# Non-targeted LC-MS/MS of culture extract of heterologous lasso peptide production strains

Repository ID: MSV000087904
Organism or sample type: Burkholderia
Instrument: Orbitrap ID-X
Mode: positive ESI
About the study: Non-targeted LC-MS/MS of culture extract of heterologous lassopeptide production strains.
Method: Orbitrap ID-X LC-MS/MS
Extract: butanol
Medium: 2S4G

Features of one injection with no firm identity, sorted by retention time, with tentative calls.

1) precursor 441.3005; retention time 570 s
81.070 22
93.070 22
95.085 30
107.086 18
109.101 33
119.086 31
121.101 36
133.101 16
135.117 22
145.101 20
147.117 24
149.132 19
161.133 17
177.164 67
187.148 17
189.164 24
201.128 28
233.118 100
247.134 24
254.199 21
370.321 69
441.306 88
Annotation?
Fragments with one fitting formula: 149.132 C11H17+, 147.117 C11H15+, 145.101 C11H13+, 135.117 C10H15+, 133.101 C10H13+, 121.101 C9H13+, 119.086 C9H11+, 109.101 C8H13+, 107.086 C8H11+, 95.085 C7H11+, 93.070 C7H9+, 81.070 C6H9+. No confident formula. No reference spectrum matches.

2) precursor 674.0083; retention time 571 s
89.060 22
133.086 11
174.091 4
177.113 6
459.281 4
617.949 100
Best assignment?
Fragments with one fitting formula: 133.086 C6H13O3+, 89.060 C4H9O2+. Commonly read as 89.060 (polyethylene glycol unit), though other structures fit. No confident formula. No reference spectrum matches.

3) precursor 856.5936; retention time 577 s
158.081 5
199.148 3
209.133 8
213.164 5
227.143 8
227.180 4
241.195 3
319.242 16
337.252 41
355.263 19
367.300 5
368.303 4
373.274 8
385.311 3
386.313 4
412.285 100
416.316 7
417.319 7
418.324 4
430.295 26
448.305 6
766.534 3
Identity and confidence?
[M+H]+ of C50H81NO10; a weak lead is CC(CCC(=O)OC1CCC2(C)C(C1)CC(O)C1C2CC(O)C2(C)C(C(C)CCC(=O)NCC(=O)O)CCC12)C1CCC2C3C(O)CC4CC(O)CCC4(C)C3CC(O)C12C or something close to it. Class: Steroids and steroid derivatives.
Peak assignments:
448.305 = C26H42NO5+
430.295 = C26H40NO4+
416.316 = C26H42NO3+
412.285 = C26H38NO3+
373.274 = C24H37O3+
367.300 = C26H39O+
355.263 = C24H35O2+
337.252 = C24H33O+
319.242 = C24H31+
227.143 = C16H19O+
213.164 = C16H21+
209.133 = C16H17+
158.081 = C7H12NO3+
Candidates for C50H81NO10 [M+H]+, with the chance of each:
CC(CCC(=O)OC1CCC2(C)C(C1)CC(O)C1C2CC(O)C2(C)C(C(C)CCC(=O)NCC(=O)O)CCC12)C1CCC2C3C(O)CC4CC(O)CCC4(C)C3CC(O)C12C 0.32
CC(CCC(=O)NCC(=O)OC1CCC2(C)C(C1)CC(O)C1C2CC(O)C2(C)C(C(C)CCC(=O)O)CCC12)C1CCC2C3C(O)CC4CC(O)CCC4(C)C3CC(O)C12C 0.25
other 0.43

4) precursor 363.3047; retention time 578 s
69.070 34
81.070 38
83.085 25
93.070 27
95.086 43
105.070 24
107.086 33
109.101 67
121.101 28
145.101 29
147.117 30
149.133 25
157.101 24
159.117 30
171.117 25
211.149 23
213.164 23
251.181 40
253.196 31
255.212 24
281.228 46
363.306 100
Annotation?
Likely formula C27H42O2 ([M+H-2H2O]+, ion C27H39+).
Peak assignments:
363.306 = precursor
255.212 = C19H27+
253.196 = C19H25+
251.181 = C19H23+
213.164 = C16H21+
211.149 = C16H19+
171.117 = C13H15+
159.117 = C12H15+
157.101 = C12H13+
149.133 = C11H17+
147.117 = C11H15+
145.101 = C11H13+
121.101 = C9H13+
109.101 = C8H13+
107.086 = C8H11+
105.070 = C8H9+
95.086 = C7H11+
93.070 = C7H9+
83.085 = C6H11+
81.070 = C6H9+
69.070 = C5H9+
Candidates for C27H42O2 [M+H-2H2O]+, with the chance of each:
CC(C)=CC(O)CC(C)C1CC=C2C3=C(CCC21C)C1(C)CCC(O)CC1CC3 (in silico) 0.08
CC(CC=CC(C)(C)O)C1CCC2C3=CC=C4CC(O)CCC4(C)C3CCC21C (in silico) 0.04
other 0.88

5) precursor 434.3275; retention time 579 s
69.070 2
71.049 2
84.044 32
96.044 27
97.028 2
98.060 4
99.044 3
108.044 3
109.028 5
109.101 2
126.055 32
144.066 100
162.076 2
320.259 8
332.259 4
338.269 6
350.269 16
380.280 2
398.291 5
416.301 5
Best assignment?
[M+H]+ of C26H43NO4; probably Glycolithocholic acid, CC(CCC(=O)NCC(=O)O)C1CCC2C3CCC4CC(O)CCC4(C)C3CCC12C or a near isomer. A better scan would help confirm this.
Peak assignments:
350.269 = C21H36NO3+ loss of C5H8O
338.269 = C20H36NO3+ loss of C6H8O
320.259 = C20H34NO2+
144.066 = C6H10NO3+
126.055 = C6H8NO2+
109.028 = C6H5O2+
98.060 = C5H8NO+
96.044 = C5H6NO+
84.044 = C4H6NO+
Candidates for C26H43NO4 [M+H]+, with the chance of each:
Glycolithocholic acid, CC(CCC(=O)NCC(=O)O)C1CCC2C3CCC4CC(O)CCC4(C)C3CCC12C 0.22
CC(CC(O)C(=O)NCC(=O)O)C1CCC2C3CCC4CCCCC4(C)C3CCC12C 0.03
other 0.75

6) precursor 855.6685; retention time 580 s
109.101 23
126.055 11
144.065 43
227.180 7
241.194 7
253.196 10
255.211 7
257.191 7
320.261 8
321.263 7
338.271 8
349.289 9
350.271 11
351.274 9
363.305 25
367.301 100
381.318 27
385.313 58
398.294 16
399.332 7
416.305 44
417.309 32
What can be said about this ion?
Ion formula probably C48H91N2O10+.
Peak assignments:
416.305 = C25H40N2O3+•
398.294 = C25H38N2O2+•
367.301 = C26H39O+
363.305 = C27H39+
351.274 = C18H39O6+
350.271 = C24H34N2+•
349.289 = C26H37+
321.263 = C17H37O5+
257.191 = C18H25O+
255.211 = C19H27+
253.196 = C19H25+
227.180 = C17H23+
144.065 = C6H10NO3+
126.055 = C6H8NO2+
109.101 = C8H13+

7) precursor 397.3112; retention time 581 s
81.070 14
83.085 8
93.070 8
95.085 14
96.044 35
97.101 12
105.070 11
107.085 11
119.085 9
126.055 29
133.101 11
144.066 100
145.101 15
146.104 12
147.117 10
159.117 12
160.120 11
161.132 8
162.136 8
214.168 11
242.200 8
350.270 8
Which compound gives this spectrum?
The ion is C27H41O2+. A better scan would help confirm this. Some main peaks are unassigned, so the spectrum may be mixed.

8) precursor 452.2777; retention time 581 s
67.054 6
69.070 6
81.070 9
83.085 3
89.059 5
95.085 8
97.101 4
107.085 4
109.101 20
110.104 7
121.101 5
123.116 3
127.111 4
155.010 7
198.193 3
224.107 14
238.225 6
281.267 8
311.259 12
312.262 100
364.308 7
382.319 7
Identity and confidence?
Ion formula probably C21H43NO7P+.

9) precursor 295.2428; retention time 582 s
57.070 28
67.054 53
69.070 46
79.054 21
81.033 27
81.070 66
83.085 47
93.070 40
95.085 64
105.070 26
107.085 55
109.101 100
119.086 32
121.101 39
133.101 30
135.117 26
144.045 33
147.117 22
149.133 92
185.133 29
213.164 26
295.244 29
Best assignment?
Ranked ion formulas (unconfirmed): C22H31+ (score 0.82, explains 92%). If C22H31+: fragments: 213.164 C16H21+, 185.133 C14H17+, 149.133 C11H17+, 147.117 C11H15+, 135.117 C10H15+, 133.101 C10H13+, 121.101 C9H13+, 119.086 C9H11+, 109.101 C8H13+, 107.085 C8H11+, 105.070 C8H9+, 95.085 C7H11+, 93.070 C7H9+, 83.085 C6H11+, 81.070 C6H9+, 79.054 C6H7+, 69.070 C5H9+, 67.054 C5H7+, 57.070 C4H9+. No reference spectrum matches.

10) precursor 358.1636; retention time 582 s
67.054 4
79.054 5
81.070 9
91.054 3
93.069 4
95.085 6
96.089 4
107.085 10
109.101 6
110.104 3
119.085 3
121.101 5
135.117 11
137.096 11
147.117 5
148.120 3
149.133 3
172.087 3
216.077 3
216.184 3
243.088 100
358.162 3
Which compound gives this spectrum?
Fragments with one fitting formula: 147.117 C11H15+, 137.096 C9H13O+, 135.117 C10H15+, 109.101 C8H13+, 107.085 C8H11+, 95.085 C7H11+, 81.070 C6H9+. No confident formula. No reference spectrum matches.

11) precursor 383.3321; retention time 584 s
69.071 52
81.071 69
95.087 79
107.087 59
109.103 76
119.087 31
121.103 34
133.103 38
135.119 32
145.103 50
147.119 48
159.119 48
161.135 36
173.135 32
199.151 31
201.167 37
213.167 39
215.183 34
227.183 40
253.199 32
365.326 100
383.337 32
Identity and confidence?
Ion formula probably C27H43O+. A better scan would help confirm this. Some main peaks are unassigned, so the spectrum may be mixed.

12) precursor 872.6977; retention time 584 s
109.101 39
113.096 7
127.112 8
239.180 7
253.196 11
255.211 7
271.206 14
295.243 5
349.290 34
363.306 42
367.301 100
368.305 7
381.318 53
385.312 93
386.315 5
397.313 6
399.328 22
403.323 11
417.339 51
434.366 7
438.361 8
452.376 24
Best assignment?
Fragments with one fitting formula: 127.112 C8H15O+, 113.096 C7H13O+, 109.101 C8H13+. No confident formula. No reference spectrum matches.

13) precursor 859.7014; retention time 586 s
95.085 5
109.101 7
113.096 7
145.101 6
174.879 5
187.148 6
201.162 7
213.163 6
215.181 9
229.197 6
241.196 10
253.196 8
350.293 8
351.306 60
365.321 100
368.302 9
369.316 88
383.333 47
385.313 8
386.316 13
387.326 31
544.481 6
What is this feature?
Fragments with one fitting formula: 145.101 C11H13+, 113.096 C7H13O+, 109.101 C8H13+, 95.085 C7H11+. No confident formula. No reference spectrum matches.

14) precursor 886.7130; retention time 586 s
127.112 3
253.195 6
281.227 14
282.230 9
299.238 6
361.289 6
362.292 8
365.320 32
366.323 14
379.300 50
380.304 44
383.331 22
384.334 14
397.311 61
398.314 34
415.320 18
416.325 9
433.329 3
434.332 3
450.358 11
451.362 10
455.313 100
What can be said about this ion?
Ion formula probably C54H96NO8+. This ion alone may not settle the call.
Peak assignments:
451.362 = C24H51O7+
450.358 = C27H48NO4+
415.320 = C27H43O3+
397.311 = C27H41O2+
383.331 = C27H43O+
379.300 = C27H39O+
365.320 = C27H41+
361.289 = C27H37+
299.238 = C21H31O+
281.227 = C21H29+
253.195 = C19H25+

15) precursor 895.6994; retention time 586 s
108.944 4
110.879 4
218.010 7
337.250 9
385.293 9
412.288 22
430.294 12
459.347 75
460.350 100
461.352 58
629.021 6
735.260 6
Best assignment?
The ion is C54H96NaO8+.

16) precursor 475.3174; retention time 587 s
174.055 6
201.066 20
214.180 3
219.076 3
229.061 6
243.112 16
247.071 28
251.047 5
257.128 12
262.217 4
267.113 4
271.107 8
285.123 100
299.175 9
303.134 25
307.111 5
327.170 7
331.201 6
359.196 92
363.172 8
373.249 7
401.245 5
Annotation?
Ranked ion formulas (unconfirmed): C27H43N2O5+ (score 0.32, explains 66%). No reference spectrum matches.

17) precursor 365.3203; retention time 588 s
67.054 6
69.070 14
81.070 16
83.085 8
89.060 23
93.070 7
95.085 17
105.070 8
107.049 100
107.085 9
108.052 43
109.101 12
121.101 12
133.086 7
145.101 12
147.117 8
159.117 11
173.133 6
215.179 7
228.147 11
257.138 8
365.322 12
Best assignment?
The ion is C27H41+. A better scan would help confirm this. Some main peaks are unassigned, so the spectrum may be mixed.

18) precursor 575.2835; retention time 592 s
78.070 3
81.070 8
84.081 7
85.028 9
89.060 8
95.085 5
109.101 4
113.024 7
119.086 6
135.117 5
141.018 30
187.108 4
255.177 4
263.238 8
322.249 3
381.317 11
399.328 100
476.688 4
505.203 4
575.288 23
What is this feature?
Ion formula probably C29H44NaO10+.

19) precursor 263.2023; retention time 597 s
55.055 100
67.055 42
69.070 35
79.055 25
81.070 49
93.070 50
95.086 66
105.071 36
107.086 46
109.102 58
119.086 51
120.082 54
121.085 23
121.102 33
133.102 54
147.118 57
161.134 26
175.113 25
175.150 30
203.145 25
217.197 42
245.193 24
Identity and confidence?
Mass differences fit CH2O2 to 217.197. Fragments with one fitting formula: 109.102 C8H13+, 107.086 C8H11+, 105.071 C8H9+, 95.086 C7H11+, 93.070 C7H9+, 81.070 C6H9+, 79.055 C6H7+, 69.070 C5H9+, 67.055 C5H7+, 55.055 C4H7+. No confident formula. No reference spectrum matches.

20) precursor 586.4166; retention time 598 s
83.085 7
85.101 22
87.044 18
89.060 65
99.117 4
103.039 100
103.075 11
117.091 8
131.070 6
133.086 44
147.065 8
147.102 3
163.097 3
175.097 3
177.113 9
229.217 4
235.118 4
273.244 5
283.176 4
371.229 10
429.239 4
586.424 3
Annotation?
[M+NH4]+ of C28H56O11; a weak lead is CCCCCCCCCCOCCOCCOCCOCCOCCOCCOCCOCCOCC(=O)O or something close to it.
Peak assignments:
273.244 = C16H33O3+
235.118 = C10H19O6+
229.217 = C14H29O2+
177.113 = C8H17O4+
147.065 = C6H11O4+
133.086 = C6H13O3+
131.070 = C6H11O3+
117.091 = C6H13O2+
103.075 = C5H11O2+
103.039 = C4H7O3+
89.060 = C4H9O2+
87.044 = C4H7O2+
85.101 = C6H13+
83.085 = C6H11+
Candidates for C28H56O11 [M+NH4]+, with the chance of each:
CCCCCCCCCCOCCOCCOCCOCCOCCOCCOCCOCCOCC(=O)O 0.60
other 0.40

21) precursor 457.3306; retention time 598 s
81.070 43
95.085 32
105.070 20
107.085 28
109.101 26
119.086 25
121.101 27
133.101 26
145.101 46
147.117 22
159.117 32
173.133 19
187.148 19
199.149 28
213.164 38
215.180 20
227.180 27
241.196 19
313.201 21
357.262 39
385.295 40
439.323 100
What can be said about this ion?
Ion formula probably C27H46NaO4+. This ion alone may not settle the call.
Peak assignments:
241.196 = C18H25+
227.180 = C17H23+
215.180 = C16H23+
213.164 = C16H21+
199.149 = C15H19+
187.148 = C14H19+
173.133 = C13H17+
159.117 = C12H15+
147.117 = C11H15+
145.101 = C11H13+
133.101 = C10H13+
121.101 = C9H13+
119.086 = C9H11+
109.101 = C8H13+
107.085 = C8H11+
105.070 = C8H9+
95.085 = C7H11+
81.070 = C6H9+

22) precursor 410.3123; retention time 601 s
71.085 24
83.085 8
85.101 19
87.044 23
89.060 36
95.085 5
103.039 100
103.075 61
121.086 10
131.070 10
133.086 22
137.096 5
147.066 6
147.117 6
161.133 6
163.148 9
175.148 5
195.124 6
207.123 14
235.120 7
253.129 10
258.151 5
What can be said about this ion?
[M+NH4]+ of C20H40O7; a weak lead is 2-[2-[2-[2-(2-decoxyethoxy)ethoxy]ethoxy]ethoxy]acetic acid, CCCCCCCCCCOCCOCCOCCOCCOCC(=O)O or something close to it. Class: Carboxylic acids and derivatives.
Peak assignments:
253.129 = C10H21O7+
207.123 = C9H19O5+
175.148 = C13H19+
163.148 = C12H19+
161.133 = C12H17+
147.117 = C11H15+
147.066 = C6H11O4+
137.096 = C9H13O+
133.086 = C6H13O3+
131.070 = C6H11O3+
121.086 = C5H13O3+
103.075 = C5H11O2+
103.039 = C4H7O3+
95.085 = C7H11+
89.060 = C4H9O2+
87.044 = C4H7O2+
85.101 = C6H13+
83.085 = C6H11+
71.085 = C5H11+
Candidates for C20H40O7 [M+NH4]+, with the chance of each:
2-[2-[2-[2-(2-decoxyethoxy)ethoxy]ethoxy]ethoxy]acetic acid, CCCCCCCCCCOCCOCCOCCOCCOCC(=O)O 0.60
other 0.40
